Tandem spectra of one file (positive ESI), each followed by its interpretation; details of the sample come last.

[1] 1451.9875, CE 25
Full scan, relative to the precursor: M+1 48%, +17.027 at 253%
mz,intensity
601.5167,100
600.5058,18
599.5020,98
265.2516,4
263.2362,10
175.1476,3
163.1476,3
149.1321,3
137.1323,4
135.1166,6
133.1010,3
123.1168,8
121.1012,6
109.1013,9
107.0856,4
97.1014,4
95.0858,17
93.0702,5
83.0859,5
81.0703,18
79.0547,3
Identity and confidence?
Composition C81H145O17P2+; not identified further. Much of the strong signal is not assigned to this ion. RT 15.7 min.

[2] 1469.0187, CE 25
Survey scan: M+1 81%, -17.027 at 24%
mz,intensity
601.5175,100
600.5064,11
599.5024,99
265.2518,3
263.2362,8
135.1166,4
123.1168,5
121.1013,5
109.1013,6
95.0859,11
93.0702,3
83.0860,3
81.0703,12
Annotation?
Composition C81H148NO17P2+; not identified further. Much of the strong signal is not assigned to this ion. RT 15.6 min.

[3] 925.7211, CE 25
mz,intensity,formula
925.7225,100,precursor
671.5006,3,C43H68NaO4+
669.4754,1,
649.5173,1,C41H70NaO4+
647.4982,2,
645.4843,5,C41H66NaO4+
625.5150,1,
623.5009,2,C39H68NaO4+
621.4878,1,
619.4680,1,
599.5015,1,C37H68NaO4+
597.4827,1,
595.4699,3,C37H64NaO4+
573.4881,1,
353.2443,1,C22H34NaO2+
133.1013,1,C10H13+
131.0855,1,C10H11+
123.1168,1,C9H15+
121.1016,1,C9H13+
109.1010,1,C8H13+
107.0860,1,C8H11+
102.8636,1,
102.8550,3,
97.1013,1,C7H13+
95.0860,2,C7H11+
93.0703,1,C7H9+
81.0704,2,C6H9+
75.1003,2,
Identity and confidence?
Best ion formula, uncertain: C59H98NaO6+. The spectrum may be mixed. RT 15.7 min.

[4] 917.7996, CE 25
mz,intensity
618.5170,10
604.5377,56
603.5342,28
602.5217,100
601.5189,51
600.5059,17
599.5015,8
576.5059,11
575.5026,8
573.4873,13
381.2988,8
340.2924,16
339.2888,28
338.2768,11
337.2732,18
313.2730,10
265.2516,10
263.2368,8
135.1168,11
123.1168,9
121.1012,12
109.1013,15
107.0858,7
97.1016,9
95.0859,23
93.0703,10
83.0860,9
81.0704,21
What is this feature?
Best ion formula, uncertain: C57H106NO7+. What was isolated is the M+1 isotope of that ion. RT 15.7 min.

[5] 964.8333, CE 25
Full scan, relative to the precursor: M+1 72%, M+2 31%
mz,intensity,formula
603.5341,9,C39H71O4+
88.1124,100,C5H14N+
What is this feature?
Best ion formula, uncertain: C62H110NO6+. A better scan would help confirm this. RT 15.7 min.

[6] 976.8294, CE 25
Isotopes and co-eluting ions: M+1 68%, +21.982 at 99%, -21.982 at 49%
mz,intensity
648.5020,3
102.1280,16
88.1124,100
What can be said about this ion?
Low-mass fragments fit 102.1280 C6H16N+, 88.1124 C5H14N+. No formula scored well. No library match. RT 15.7 min.

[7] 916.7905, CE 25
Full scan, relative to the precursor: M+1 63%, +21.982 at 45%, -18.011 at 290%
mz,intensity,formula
619.5316,3,
617.5143,8,C39H69O5+
615.4996,5,C39H67O5+
603.5341,34,C39H71O4+
601.5182,100,C39H69O4+
599.5027,12,C39H67O4+
579.5270,3,
578.5206,3,
575.5023,8,C37H67O4+
381.2989,8,
379.2836,6,C23H39O4+
339.2886,24,C21H39O3+
337.2731,17,C21H37O3+
265.2518,7,
263.2365,6,C18H31O+
149.1324,4,C11H17+
135.1167,6,C10H15+
123.1168,5,C9H15+
121.1012,6,C9H13+
109.1013,9,C8H13+
107.0856,4,
97.1015,5,C7H13+
95.0859,13,C7H11+
93.0703,4,
83.0859,6,C6H11+
81.0703,12,C6H9+
Identity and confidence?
Best ion formula, uncertain: C57H106NO7+. RT 15.6 min.

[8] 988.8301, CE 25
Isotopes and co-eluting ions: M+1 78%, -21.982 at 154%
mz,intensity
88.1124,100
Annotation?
Best ion formula, uncertain: C64H110NO6+. A better scan would help confirm this. RT 15.6 min.

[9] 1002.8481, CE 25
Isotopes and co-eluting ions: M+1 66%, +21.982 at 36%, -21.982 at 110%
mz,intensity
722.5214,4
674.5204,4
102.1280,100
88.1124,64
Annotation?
Best ion formula, uncertain: C65H112NO6+. RT 15.7 min.

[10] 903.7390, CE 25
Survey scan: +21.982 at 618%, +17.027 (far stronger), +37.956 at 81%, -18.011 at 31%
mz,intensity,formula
903.7411,100,precursor
885.7321,9,C59H97O5+ (H2O lost)
623.5024,27,C41H67O4+
601.5189,8,C39H69O4+
599.5024,32,C39H67O4+
549.4659,14,C38H61O2+
337.2728,34,
287.2360,52,
285.2206,16,C20H29O+
269.2256,25,
259.2419,7,C19H31+
203.1790,20,C15H23+
201.1633,8,C15H21+
189.1634,12,C14H21+
175.1477,10,C13H19+
161.1321,8,C12H17+
147.1165,7,C11H15+
135.1165,9,C10H15+
133.1010,11,C10H13+
123.1167,8,C9H15+
121.1011,11,C9H13+
119.0855,9,C9H11+
109.1013,14,C8H13+
107.0856,8,C8H11+
102.1279,36,
95.0858,20,C7H11+
93.0701,8,C7H9+
81.0703,22,C6H9+
What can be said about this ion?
Composition C59H99O6+; not identified further. RT 15.8 min.

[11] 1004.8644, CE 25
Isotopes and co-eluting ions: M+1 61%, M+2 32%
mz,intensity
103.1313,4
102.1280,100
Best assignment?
Best ion formula, uncertain: C65H114NO6+. Likely class: Glycerolipids. RT 15.7 min.

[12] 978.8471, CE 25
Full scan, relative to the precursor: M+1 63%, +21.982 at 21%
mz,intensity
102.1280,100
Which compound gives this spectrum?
Best ion formula, uncertain: C63H112NO6+. RT 15.8 min.

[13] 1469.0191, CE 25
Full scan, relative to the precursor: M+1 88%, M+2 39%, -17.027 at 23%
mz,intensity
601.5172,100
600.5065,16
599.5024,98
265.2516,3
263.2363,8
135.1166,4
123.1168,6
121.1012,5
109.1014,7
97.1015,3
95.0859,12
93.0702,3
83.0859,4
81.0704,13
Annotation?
Composition C81H148NO17P2+; not identified further. Much of the strong signal is not assigned to this ion. RT 15.7 min.

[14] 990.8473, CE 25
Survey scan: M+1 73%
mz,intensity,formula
601.5179,13,C39H69O4+
88.1124,100,
Best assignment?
Best ion formula, uncertain: C64H112NO6+. The call may need more than this one scan. RT 15.8 min.

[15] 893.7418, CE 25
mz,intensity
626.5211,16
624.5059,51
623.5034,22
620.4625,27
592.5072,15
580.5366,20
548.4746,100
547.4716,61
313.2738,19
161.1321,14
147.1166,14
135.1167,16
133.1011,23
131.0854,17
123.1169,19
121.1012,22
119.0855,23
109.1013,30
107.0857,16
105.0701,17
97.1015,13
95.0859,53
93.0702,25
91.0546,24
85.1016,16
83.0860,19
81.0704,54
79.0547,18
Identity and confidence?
Composition C57H98NO6+; not identified further. Likely class: Glycerolipids. What was isolated is the M+1 isotope of that ion. RT 15.7 min.

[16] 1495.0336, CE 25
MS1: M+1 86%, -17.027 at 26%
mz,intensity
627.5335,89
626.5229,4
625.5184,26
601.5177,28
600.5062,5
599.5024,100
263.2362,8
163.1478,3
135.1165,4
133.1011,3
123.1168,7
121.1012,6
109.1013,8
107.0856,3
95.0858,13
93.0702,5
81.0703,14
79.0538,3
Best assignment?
Best ion formula, uncertain: C83H150NO17P2+. Much of the strong signal is not assigned to this ion. RT 15.7 min.

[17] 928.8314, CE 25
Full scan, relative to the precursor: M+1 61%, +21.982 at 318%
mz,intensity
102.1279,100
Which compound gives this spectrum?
Best ion formula, uncertain: C59H110NO6+. RT 15.8 min.

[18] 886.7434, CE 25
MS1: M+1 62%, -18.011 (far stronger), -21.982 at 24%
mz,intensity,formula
603.5335,4,
575.5021,100,C37H67O4+
573.4865,4,C37H65O4+
263.2364,3,
239.2362,3,
123.1167,3,
109.1014,4,
95.0858,7,C7H11+
88.1125,3,
81.0704,6,C6H9+
What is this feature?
Best ion formula, uncertain: C55H100NO7+. RT 15.7 min.

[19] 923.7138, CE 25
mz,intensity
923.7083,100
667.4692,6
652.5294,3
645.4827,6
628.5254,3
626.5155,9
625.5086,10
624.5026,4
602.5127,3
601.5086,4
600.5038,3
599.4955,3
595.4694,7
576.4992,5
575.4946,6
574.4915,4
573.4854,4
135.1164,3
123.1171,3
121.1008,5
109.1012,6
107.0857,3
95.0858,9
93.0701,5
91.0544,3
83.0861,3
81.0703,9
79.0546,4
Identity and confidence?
Low-mass fragments fit 135.1164 C10H15+, 123.1171 C9H15+, 121.1008 C9H13+, 109.1012 C8H13+, 107.0857 C8H11+, 95.0858 C7H11+, 93.0701 C7H9+, 91.0544 C7H7+, 83.0861 C6H11+, 81.0703 C6H9+, 79.0546 C6H7+. No formula scored well. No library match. The spectrum may be mixed. RT 15.7 min.

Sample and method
Source: Mus musculus
Instrument: Thermo Q Exactive Plus Orbitrap
Time: 3 h NAC
Treatment: 24 h fasting then N-acetylcysteine
Material: liver
Method: positive mode, reversed phase C18
Genotype: wild type
This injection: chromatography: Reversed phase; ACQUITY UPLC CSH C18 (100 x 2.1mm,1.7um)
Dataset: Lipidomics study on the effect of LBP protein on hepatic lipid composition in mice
